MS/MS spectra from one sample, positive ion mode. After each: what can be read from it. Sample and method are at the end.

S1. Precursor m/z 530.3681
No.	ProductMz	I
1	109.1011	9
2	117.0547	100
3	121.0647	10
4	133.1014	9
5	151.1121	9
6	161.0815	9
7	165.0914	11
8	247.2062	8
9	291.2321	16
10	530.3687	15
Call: Tentatively CCCCCCCCCc1ccc(OCCOCCOCCOCCOCCOCC(=O)OC)cc1 or a related isomer (C28H48O8, [M+NH4]+). (p = 0.51). It comes off at 651 s.
Chance of each structure for C28H48O8 [M+NH4]+: 27% CCCCCCCCCc1ccc(OCCOCCOCCOCCOCCOCC(=O)OC)cc1; 9% CCCCCCC(C)(C)c1ccc(OCCOCCOCCOCCOCCOCC(=O)OC)cc1 (in silico); 64% not listed
Assigned peaks: m/z 109.1011 C8H13+; m/z 117.0547 C5H9O3+; m/z 121.0647 C8H9O+; m/z 151.1121 C10H15O+; m/z 161.0815 C7H13O4+; m/z 165.0914 C10H13O2+; m/z 247.2062 C17H27O+; m/z 291.2321 C19H31O2+; m/z 530.3687 precursor

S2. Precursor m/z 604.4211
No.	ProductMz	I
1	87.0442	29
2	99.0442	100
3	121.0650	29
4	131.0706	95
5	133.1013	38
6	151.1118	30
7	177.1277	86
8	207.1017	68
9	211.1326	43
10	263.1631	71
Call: Best ion formula, uncertain: C35H58NO7+. (p = 0.81). It comes off at 644 s.
Assigned peaks: m/z 87.0442 C4H7O2+; m/z 99.0442 C5H7O2+; m/z 121.0650 C8H9O+; m/z 131.0706 C6H11O3+; m/z 151.1118 C10H15O+; m/z 177.1277 C12H17O+; m/z 207.1017 C12H15O3+; m/z 211.1326 C12H19O3+

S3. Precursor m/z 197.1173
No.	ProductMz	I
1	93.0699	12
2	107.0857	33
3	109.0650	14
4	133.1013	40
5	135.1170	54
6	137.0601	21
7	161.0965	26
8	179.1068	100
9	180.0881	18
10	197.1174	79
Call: Likely Loliolide, CC1(C)CC(O)CC2(C)OC(=O)C=C12 or a close isomer (C11H16O3, [M+H]+). (p = 0.79). It comes off at 900 s.
Chance of each structure for C11H16O3 [M+H]+: 41% Loliolide, CC1(C)CC(O)CC2(C)OC(=O)C=C12; 59% not listed
Assigned peaks: m/z 93.0699 C7H9+; m/z 107.0857 C8H11+; m/z 109.0650 C7H9O+; m/z 135.1170 C10H15+; m/z 137.0601 C8H9O2+; m/z 161.0965 C11H13O+; m/z 179.1068 C11H15O2+; m/z 197.1174 precursor

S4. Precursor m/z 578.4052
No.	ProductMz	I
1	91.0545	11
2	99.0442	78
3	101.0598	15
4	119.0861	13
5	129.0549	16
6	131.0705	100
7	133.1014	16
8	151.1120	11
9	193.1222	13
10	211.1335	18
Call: Best ion formula, uncertain: C33H56NO7+. (p = 0.81). It comes off at 656 s.
Assigned peaks: m/z 91.0545 C7H7+; m/z 99.0442 C5H7O2+; m/z 101.0598 C5H9O2+; m/z 119.0861 C9H11+; m/z 129.0549 C6H9O3+; m/z 131.0705 C6H11O3+; m/z 151.1120 C10H15O+; m/z 193.1222 C12H17O2+; m/z 211.1335 C12H19O3+

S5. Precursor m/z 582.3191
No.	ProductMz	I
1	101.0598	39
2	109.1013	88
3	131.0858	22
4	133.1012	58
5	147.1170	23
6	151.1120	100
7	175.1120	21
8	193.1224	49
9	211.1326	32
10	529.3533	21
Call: Low-mass fragments fit 151.1120 C10H15O+, 147.1170 C11H15+, 109.1013 C8H13+, 101.0598 C5H9O2+. Ranked ion formulas (unconfirmed): C30H49NO8P+ (96% of fragment height). It comes off at 651 s.

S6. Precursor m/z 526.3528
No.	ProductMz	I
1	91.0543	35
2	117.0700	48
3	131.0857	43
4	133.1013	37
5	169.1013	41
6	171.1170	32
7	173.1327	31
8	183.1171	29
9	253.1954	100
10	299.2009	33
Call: Likely formula C32H44O5 ([M+NH4]+, ion C32H48NO5+). (p = 0.72). It comes off at 652 s.
Assigned peaks: m/z 91.0543 C7H7+; m/z 117.0700 C9H9+; m/z 169.1013 C13H13+; m/z 171.1170 C13H15+; m/z 173.1327 C13H17+; m/z 183.1171 C14H15+; m/z 253.1954 C19H25+; m/z 299.2009 C20H27O2+

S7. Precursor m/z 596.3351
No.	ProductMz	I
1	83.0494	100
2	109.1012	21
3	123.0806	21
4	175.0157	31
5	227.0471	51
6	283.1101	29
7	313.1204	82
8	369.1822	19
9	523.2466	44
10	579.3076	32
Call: Low-mass fragments fit 109.1012 C8H13+, 83.0494 C5H7O+. Ranked ion formulas (unconfirmed): C31H51NO8P+ (100% of fragment height). It comes off at 639 s.

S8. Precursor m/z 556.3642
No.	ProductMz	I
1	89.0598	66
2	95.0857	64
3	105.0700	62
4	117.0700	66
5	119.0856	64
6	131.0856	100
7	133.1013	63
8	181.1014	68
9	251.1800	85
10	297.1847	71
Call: Best ion formula, uncertain: C33H50NO6+. (p = 0.57). It comes off at 644 s.
Assigned peaks: m/z 95.0857 C7H11+; m/z 105.0700 C8H9+; m/z 117.0700 C9H9+; m/z 119.0856 C9H11+; m/z 181.1014 C14H13+; m/z 251.1800 C19H23+; m/z 297.1847 C20H25O2+

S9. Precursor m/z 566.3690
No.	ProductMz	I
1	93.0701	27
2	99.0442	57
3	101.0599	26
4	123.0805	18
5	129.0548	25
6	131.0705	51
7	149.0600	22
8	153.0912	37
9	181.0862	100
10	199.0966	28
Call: Best ion formula, uncertain: C31H52NO8+. (p = 0.81). It comes off at 640 s.
Assigned peaks: m/z 93.0701 C7H9+; m/z 99.0442 C5H7O2+; m/z 101.0599 C5H9O2+; m/z 129.0548 C6H9O3+; m/z 131.0705 C6H11O3+; m/z 149.0600 C9H9O2+; m/z 153.0912 C9H13O2+; m/z 181.0862 C10H13O3+; m/z 199.0966 C10H15O4+

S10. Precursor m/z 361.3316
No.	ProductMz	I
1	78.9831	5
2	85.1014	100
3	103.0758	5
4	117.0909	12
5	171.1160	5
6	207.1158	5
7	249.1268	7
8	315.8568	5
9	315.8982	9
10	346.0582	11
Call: Best ion formula, uncertain: C21H45O4+. This ion alone may not settle the call. (p = 0.72). It comes off at 689 s.
Assigned peaks: m/z 85.1014 C6H13+; m/z 103.0758 C5H11O2+; m/z 117.0909 C6H13O2+

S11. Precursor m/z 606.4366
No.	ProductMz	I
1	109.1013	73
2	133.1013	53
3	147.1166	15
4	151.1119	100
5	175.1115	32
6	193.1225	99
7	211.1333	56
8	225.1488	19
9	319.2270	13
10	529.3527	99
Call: Best ion formula, uncertain: C35H60NO7+. (p = 0.54). It comes off at 671 s.
Assigned peaks: m/z 109.1013 C8H13+; m/z 147.1166 C11H15+; m/z 151.1119 C10H15O+; m/z 175.1115 C12H15O+; m/z 193.1225 C12H17O2+; m/z 211.1333 C12H19O3+; m/z 225.1488 C13H21O3+; m/z 319.2270 C20H31O3+; m/z 529.3527 C32H49O6+

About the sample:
Source: Pseudo-nitzschia cuspidata
Instrument: Q Exactive
Run details: treatment: jasmonic acid; method: Q Exactive
Dataset: 220420 PcuspJA EnvMetabOrbi
Accession: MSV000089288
